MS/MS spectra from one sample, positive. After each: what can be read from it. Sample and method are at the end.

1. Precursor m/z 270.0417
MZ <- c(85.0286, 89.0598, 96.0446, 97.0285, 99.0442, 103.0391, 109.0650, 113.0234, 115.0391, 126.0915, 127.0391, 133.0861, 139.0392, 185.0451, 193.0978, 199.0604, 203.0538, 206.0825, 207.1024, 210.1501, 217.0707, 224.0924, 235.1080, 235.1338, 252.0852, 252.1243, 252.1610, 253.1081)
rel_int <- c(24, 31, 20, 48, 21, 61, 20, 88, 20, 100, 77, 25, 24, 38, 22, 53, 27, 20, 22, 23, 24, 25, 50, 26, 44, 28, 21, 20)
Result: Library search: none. No confident formula. Low-mass fragments fit 139.0392 C7H7O3+, 127.0391 C6H7O3+, 115.0391 C5H7O3+, 113.0234 C5H5O3+, 109.0650 C7H9O+, 103.0391 C4H7O3+, 99.0442 C5H7O2+, 97.0285 C5H5O2+, 96.0446 C5H6NO+, 89.0598 C4H9O2+, 85.0286 C4H5O2+. Commonly read as 89.0598 (polyethylene glycol unit), though other structures fit. Retention 50 s.

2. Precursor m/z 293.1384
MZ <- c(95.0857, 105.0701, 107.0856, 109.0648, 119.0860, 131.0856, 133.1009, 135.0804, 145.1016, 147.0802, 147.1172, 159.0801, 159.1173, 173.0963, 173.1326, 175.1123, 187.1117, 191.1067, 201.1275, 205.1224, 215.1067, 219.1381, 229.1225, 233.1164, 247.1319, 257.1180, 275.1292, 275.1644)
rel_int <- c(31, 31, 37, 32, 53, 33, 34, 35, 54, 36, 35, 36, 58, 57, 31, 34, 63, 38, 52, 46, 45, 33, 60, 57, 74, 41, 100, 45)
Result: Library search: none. No confident formula. Precursor loses 2 H2O to 257.1180, CH2O2 to 247.1319, C2H4O2 to 233.1164, CH2O2 + H2O to 229.1225. Low-mass fragments fit 173.1326 C13H17+, 159.1173 C12H15+, 147.1172 C11H15+, 147.0802 C10H11O+, 145.1016 C11H13+, 135.0804 C9H11O+, 133.1009 C10H13+, 131.0856 C10H11+, 119.0860 C9H11+, 109.0648 C7H9O+, 107.0856 C8H11+, 105.0701 C8H9+, 95.0857 C7H11+. Retention 4 s.

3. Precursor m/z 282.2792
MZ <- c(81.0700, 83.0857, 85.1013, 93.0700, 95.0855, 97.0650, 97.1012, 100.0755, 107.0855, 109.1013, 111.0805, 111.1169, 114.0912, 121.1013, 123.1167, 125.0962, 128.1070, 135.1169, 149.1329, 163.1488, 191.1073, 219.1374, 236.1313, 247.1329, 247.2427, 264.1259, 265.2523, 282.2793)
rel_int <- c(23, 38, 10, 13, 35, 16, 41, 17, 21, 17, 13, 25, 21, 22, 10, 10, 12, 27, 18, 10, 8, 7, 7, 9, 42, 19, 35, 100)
ann <- c("C6H9+", "C6H11+", "C6H13+", "C7H9+", "C7H11+", "C6H9O+", "C7H13+", "C5H10NO+", "C8H11+", "C8H13+", "C7H11O+", "C8H15+", "C6H12NO+", "C9H13+", "C9H15+", "C8H13O+", "C7H14NO+", "C10H15+", "C11H17+", NA, NA, NA, NA, NA, "C18H31+ loss of H2O + NH3", NA, "C18H33O+ loss of NH3", "C18H36NO+ (precursor)")
Result: A weak lead: FA 18:1 amide, C18H35NO, [M+H]+. Confidence 0.63. Retention 15 s.

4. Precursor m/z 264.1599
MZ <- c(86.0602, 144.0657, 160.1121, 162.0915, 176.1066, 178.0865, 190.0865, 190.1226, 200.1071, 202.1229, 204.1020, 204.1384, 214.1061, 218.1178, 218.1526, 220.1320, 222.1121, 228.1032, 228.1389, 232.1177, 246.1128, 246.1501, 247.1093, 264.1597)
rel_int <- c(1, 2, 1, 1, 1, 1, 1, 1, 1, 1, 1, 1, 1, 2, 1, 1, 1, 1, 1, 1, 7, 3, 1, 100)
ann <- c("C4H8NO+", "C6H10NO3+", "C11H14N+", "C10H12NO+", "C11H14NO+ loss of C4H8O2", "C10H12NO2+ loss of C5H10O", "C11H12NO2+ loss of C4H10O", "C12H16NO+ loss of C3H6O2", "C13H14NO+ loss of C2H8O2", "C13H16NO+ loss of C2H6O2", "C12H14NO2+ loss of C3H8O", "C13H18NO+ loss of C2H4O2", NA, "C13H16NO2+ loss of C2H6O", NA, NA, "C12H16NO3+ loss of C3H6", NA, "C15H18NO+ loss of 2 H2O", NA, NA, "C15H20NO2+ loss of H2O", NA, "C15H22NO3+ (precursor)")
Result: The ion is C15H22NO3+. Confidence 0.95. Retention 39 s.

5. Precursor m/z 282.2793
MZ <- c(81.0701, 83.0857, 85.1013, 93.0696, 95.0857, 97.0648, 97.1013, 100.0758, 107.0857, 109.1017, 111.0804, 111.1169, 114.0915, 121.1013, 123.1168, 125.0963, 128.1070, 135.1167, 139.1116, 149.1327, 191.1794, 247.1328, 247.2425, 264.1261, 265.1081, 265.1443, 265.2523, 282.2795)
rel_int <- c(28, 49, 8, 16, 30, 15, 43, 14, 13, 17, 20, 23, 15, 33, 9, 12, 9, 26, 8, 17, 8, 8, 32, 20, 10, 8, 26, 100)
ann <- c("C6H9+", "C6H11+", "C6H13+", "C7H9+", "C7H11+", "C6H9O+", "C7H13+", "C5H10NO+", "C8H11+", "C8H13+", "C7H11O+", "C8H15+", "C6H12NO+", "C9H13+", "C9H15+", "C8H13O+", "C7H14NO+", "C10H15+", "C9H15O+", "C11H17+", NA, NA, "C18H31+ loss of H2O + NH3", NA, NA, NA, "C18H33O+ loss of NH3", "C18H36NO+ (precursor)")
Result: A weak lead: FA 18:1 amide, C18H35NO, [M+H]+. Confidence 0.63. Retention 9 s.

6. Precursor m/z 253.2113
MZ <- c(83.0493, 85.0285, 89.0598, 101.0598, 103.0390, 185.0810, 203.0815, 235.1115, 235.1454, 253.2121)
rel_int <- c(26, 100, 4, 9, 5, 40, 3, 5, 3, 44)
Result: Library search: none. No confident formula. Retention 42 s.

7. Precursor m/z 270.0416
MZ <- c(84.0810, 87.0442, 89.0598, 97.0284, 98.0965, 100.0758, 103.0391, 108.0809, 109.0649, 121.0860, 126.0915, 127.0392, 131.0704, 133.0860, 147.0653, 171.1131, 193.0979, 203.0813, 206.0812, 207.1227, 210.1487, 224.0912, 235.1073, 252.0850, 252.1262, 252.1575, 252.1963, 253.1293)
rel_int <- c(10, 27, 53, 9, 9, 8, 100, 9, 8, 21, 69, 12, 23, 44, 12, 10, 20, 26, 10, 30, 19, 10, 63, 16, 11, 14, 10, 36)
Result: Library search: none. No confident formula. Low-mass fragments fit 127.0392 C6H7O3+, 109.0649 C7H9O+, 108.0809 C7H10N+, 103.0391 C4H7O3+, 100.0758 C5H10NO+, 97.0284 C5H5O2+, 89.0598 C4H9O2+, 87.0442 C4H7O2+, 84.0810 C5H10N+. Commonly read as 89.0598 (polyethylene glycol unit), though other structures fit. Retention 43 s.

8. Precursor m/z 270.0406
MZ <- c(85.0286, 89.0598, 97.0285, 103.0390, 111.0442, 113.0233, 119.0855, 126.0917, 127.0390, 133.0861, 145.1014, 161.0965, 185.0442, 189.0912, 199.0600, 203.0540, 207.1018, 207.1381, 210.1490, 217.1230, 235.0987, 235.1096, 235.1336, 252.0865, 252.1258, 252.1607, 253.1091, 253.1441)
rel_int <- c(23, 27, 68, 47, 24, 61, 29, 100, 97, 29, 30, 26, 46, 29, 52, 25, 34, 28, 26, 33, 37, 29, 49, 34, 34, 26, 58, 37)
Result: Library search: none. No confident formula. Low-mass fragments fit 113.0233 C5H5O3+, 103.0390 C4H7O3+, 89.0598 C4H9O2+, 85.0286 C4H5O2+. Commonly read as 89.0598 (polyethylene glycol unit), though other structures fit. Retention 51 s.

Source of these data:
Source given for the study: environmental samples
Acquired on: Q Exactive
Study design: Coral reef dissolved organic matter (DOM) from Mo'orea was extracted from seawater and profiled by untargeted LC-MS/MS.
Method: Q Exactive LC-MS/MS, PPL extract
Setting: coral reef, Mo'orea
Material: seawater DOM (PPL extract)
Project: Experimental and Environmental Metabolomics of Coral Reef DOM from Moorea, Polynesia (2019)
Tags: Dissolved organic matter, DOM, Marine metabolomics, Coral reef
